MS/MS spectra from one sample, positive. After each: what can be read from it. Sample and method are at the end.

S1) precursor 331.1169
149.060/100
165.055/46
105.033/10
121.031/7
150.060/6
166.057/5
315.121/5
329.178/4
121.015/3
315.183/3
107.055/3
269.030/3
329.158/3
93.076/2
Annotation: Likely formula C18H18O6 ([M+H]+, ion C18H19O6+). Class: Benzene and substituted derivatives. A better scan would help confirm this. Confidence 0.92. Elutes at 5.6 min.
Structure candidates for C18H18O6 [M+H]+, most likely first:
- O=C(OCCOCCOC(=O)c1ccc(O)cc1)c1ccccc1 (in silico), p=7%
- O=C(OCCOCCOC(=O)c1ccccc1O)c1ccccc1 (in silico), p=4%
- something else, p=89%

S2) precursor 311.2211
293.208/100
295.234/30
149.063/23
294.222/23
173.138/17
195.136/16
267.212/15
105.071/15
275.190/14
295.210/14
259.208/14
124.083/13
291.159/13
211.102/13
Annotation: Composition C18H31O4+; not identified further. A better scan would help confirm this. Elutes at 5.6 min.

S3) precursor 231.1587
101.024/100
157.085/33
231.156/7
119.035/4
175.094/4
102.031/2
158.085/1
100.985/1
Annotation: Peaks explained: 157.085 C8H13O3+, 101.024 C4H5O3+. Likely Dibutyl succinate, CCCCOC(=O)CCC(=O)OCCCC (C12H22O4, [M+H]+). Class: Fatty Acyls. Confidence 0.82. Elutes at 5.6 min.
Structure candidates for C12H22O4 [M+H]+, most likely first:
- Dibutyl succinate, CCCCOC(=O)CCC(=O)OCCCC, p=82%
- something else, p=18%

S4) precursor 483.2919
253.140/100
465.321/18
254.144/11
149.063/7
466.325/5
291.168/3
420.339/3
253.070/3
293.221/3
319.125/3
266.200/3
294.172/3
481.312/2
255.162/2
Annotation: Ion formula probably C24H44NaO8+. A better scan would help confirm this. Confidence 0.79. Elutes at 5.7 min.

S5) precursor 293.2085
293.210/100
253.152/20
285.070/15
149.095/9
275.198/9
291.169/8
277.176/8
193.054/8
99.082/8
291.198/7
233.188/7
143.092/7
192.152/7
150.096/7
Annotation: Ion formula probably C18H29O3+. A better scan would help confirm this. Elutes at 5.7 min.

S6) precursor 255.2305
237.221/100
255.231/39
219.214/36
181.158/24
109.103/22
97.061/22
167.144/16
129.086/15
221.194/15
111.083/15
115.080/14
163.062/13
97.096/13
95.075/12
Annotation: Composition C16H31O2+; not identified further. Much of the strong signal is not assigned to this ion. Elutes at 5.7 min.

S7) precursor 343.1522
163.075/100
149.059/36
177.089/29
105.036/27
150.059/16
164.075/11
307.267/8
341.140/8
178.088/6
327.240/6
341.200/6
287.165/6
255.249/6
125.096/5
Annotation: Peaks explained: 287.165 C18H23O3+, 163.075 C10H11O2+, 149.059 C9H9O2+, 125.096 C8H13O+. Likely Di(propylene glycol) dibenzoate, CC(COCC(C)OC(=O)c1ccccc1)OC(=O)c1ccccc1 or a close isomer (C20H22O5, [M+H]+). Confidence 0.74. Elutes at 5.7 min.
Structure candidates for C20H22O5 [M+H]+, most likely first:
- Di(propylene glycol) dibenzoate, CC(COCC(C)OC(=O)c1ccccc1)OC(=O)c1ccccc1, p=43%
- 2-(2-benzoyloxypropoxy)propyl benzoate, CC(COC(=O)c1ccccc1)OCC(C)OC(=O)c1ccccc1, p=3%
- something else, p=54%

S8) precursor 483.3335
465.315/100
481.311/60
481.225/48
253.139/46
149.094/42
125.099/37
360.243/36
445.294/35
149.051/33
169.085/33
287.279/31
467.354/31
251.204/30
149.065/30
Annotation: Unknown. Elutes at 5.7 min.

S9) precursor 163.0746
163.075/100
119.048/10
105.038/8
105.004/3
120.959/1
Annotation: Ion formula probably C10H11O2+. Possibly formed in the source. Elutes at 5.7 min.

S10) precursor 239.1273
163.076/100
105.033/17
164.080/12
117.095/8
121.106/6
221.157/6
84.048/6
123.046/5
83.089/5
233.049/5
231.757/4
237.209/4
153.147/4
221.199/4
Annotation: Likely formula C13H18O4 ([M+H]+, ion C13H19O4+). Class: Benzene and substituted derivatives. A better scan would help confirm this. Confidence 0.92. Elutes at 5.7 min.

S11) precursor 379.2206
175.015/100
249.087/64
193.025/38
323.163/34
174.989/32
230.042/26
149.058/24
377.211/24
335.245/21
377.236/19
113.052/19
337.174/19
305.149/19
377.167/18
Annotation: Mass differences fit C3H6 to 337.174. Elutes at 5.7 min.

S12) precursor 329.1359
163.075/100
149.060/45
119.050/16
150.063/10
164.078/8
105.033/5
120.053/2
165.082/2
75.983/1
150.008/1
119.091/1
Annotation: Tentatively 2-(2-benzoyloxyethoxy)ethyl 4-methylbenzoate, Cc1ccc(C(=O)OCCOCCOC(=O)c2ccccc2)cc1 (C19H20O5, [M+H]+). Class: Benzene and substituted derivatives. Confidence 0.62. Elutes at 5.7 min.
Structure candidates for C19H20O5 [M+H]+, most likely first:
- 2-(2-benzoyloxyethoxy)ethyl 4-methylbenzoate, Cc1ccc(C(=O)OCCOCCOC(=O)c2ccccc2)cc1, p=62%
- something else, p=38%

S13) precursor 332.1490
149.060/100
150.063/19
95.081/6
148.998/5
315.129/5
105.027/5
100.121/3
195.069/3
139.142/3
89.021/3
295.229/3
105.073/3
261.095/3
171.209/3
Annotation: Composition C18H22NO5+; not identified further. A better scan would help confirm this. Confidence 0.90. Elutes at 5.8 min.

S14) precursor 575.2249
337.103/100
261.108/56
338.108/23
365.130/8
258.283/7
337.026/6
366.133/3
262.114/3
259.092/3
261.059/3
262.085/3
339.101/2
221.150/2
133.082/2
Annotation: Likely formula C31H36O9 ([M+Na]+, ion C31H36NaO9+). A better scan would help confirm this. Confidence 0.74. Elutes at 5.8 min.

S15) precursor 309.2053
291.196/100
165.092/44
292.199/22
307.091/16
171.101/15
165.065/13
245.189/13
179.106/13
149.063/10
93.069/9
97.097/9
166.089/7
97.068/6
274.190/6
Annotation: Assigned ions: 291.196 C18H27O3+, 171.101 C9H15O3+, 165.092 C10H13O2+. Ion formula probably C18H29O4+. Confidence 0.72. Elutes at 5.8 min.
Structure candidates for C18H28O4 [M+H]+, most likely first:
- C=CCC1OC2OC3(C)CCC4C(C)CCC(C1C)C24OO3, p=20%
- C1CCC2C(C1)OOC1C2CCC2OOC3CCCCC3C21, p=6%
- 2,4-dihydroxy-6-undecylbenzoic acid, CCCCCCCCCCCc1cc(O)cc(O)c1C(=O)O, p=4%
- something else, p=70%

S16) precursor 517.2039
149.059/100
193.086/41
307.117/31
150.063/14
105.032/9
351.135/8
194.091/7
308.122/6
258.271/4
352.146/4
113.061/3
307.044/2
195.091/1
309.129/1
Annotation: Ion formula probably C27H33O10+. Class: Benzene and substituted derivatives. Confidence 0.90. Elutes at 5.8 min.
Structure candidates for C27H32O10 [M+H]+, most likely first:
- O=C(CCCC(=O)OCCOCCOC(=O)c1ccccc1)OCCOCCOC(=O)c1ccccc1 (in silico), p=15%
- CC(C)(C(=O)OCCOCCOC(=O)c1ccccc1)C(=O)OCCOCCOC(=O)c1ccccc1 (in silico), p=3%
- something else, p=82%

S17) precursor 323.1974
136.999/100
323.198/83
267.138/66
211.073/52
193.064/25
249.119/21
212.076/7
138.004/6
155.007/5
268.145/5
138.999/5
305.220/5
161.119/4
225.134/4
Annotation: Tentatively butyl 3-dibutoxyphosphorylpropanoate, CCCCOC(=O)CCP(=O)(OCCCC)OCCCC (C15H31O5P, [M+H]+). Class: Organic phosphonic acids and derivatives. A better scan would help confirm this. Confidence 0.68. Elutes at 5.8 min.
Structure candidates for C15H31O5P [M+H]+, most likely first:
- butyl 3-dibutoxyphosphorylpropanoate, CCCCOC(=O)CCP(=O)(OCCCC)OCCCC, p=68%
- something else, p=32%

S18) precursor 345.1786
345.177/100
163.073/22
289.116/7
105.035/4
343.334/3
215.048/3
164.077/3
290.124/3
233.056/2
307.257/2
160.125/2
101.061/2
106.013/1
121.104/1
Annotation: Likely formula C19H24N2O4 ([M+H]+, ion C19H25N2O4+). A better scan would help confirm this. Confidence 0.72. Elutes at 5.8 min.

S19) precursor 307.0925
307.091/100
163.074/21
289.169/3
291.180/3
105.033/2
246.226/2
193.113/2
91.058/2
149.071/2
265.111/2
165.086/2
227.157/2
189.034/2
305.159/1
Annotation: Ion formula probably C17H16NaO4+. A better scan would help confirm this. Confidence 0.85. Elutes at 5.8 min.
Structure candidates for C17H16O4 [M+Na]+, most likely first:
- CC(COC(=O)c1ccccc1)OC(=O)c1ccccc1, p=17%
- 3-benzoyloxypropyl benzoate, O=C(OCCCOC(=O)c1ccccc1)c1ccccc1, p=10%
- something else, p=73%

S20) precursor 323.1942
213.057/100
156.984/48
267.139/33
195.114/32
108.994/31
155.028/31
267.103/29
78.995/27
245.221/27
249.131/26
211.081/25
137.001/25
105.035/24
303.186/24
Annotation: Ion formula probably C15H32O5P+. A better scan would help confirm this. Much of the strong signal is not assigned to this ion. Elutes at 5.8 min.

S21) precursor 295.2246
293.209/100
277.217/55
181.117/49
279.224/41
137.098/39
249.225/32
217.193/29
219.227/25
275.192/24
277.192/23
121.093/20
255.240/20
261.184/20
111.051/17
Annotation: Composition C18H31O3+; not identified further. A better scan would help confirm this. Much of the strong signal is not assigned to this ion. Elutes at 5.9 min.

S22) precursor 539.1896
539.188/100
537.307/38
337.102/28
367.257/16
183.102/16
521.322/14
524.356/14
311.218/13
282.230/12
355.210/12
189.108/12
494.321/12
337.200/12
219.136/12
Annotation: Ion formula probably C27H32NaO10+. Another ion of the same compound would help confirm this. Elutes at 5.9 min.

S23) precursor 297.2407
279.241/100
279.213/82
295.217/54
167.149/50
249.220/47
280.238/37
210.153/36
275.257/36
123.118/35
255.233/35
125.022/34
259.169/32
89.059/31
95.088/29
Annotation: Ion formula probably C18H33O3+. A better scan would help confirm this. Much of the strong signal is not assigned to this ion. Elutes at 5.9 min.

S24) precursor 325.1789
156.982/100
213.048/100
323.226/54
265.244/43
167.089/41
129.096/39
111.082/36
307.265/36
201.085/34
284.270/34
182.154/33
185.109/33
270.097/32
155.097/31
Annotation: Ion formula probably C14H30O6P+. A better scan would help confirm this. Much of the strong signal is not assigned to this ion. Elutes at 5.9 min.

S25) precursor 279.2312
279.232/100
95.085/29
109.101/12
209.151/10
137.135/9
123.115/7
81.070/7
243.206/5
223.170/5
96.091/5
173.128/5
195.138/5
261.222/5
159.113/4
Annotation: Fragment formulas: 223.170 C14H23O2+, 195.138 C12H19O2+, 123.115 C9H15+, 109.101 C8H13+, 95.085 C7H11+, 81.070 C6H9+. Composition C18H31O2+; not identified further. Class: Fatty Acyls. Confidence 1.00. Elutes at 5.9 min.

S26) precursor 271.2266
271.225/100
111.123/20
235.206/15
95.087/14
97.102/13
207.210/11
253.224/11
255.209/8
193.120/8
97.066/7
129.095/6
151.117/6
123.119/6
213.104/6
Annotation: Ion formula probably C16H31O3+. A better scan would help confirm this. Elutes at 5.9 min.

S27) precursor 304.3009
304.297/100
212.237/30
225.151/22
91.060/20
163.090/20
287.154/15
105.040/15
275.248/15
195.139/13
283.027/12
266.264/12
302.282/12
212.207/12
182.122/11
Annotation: Ion formula probably C21H38N+. A better scan would help confirm this. Much of the strong signal is not assigned to this ion. Elutes at 5.9 min.

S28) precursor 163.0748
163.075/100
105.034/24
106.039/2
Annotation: Composition C10H11O2+; not identified further. Confidence 1.00. Elutes at 6.0 min.
Structure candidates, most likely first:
- Allyl benzoate, C=CCOC(=O)c1ccccc1 as [M+H]+, p=38%
- Benzoylacetone, CC(=O)CC(=O)c1ccccc1 as [M+H]+, p=11%
- 3-hydroxypropyl benzoate, O=C(OCCCO)c1ccccc1 as [M+H-H2O]+, p=6%
- something else, p=45%

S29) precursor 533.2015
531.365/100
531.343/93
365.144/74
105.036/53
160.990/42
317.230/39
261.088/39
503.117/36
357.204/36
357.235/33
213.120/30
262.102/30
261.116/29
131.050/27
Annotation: Composition C26H26FN8O4+; not identified further. A better scan would help confirm this. Elutes at 6.0 min.

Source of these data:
Source: Homo sapiens
Acquired on: maXis
Preparation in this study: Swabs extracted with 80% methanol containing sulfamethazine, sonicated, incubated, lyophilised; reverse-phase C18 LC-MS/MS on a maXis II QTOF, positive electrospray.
Clinical group: deceased
Method: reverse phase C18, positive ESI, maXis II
Extract: 80% methanol
Treatment: decomposition of donor body outdoors
Material: skin swab
Title: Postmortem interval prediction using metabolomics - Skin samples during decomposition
